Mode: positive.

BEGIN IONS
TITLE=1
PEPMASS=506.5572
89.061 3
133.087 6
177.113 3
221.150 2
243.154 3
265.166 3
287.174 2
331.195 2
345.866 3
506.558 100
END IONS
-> Unknown. Retention 12.9 min.

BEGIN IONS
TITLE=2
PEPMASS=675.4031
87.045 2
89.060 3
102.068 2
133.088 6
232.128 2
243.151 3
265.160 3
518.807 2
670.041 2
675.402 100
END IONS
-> No confident match or formula. Retention 12.9 min.

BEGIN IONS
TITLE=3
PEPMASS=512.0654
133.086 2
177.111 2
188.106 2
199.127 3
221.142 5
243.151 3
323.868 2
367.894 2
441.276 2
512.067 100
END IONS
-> Unknown. Retention 12.9 min.

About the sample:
Source: Mus musculus
Acquired on: 6545 Q-TOF LC/MS
Study design: Bronchoalveolar lavage fluid from mice with or without induced acute respiratory distress syndrome was analysed by untargeted metabolomics. ARDS mice were treated with engineered extracellular vesicles carrying IL-10 or IL-4, and compared with sham-treated and LPS-only mice and with healthy controls.
Material: bronchoalveolar lavage fluid
Latitude and longitude as deposited: 40.00 N, 83.02 W
Treatment: IL-10 engineered extracellular vesicles
Health: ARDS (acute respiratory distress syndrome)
Extract: chloroform-methanol-water (1:3:1)
Dataset: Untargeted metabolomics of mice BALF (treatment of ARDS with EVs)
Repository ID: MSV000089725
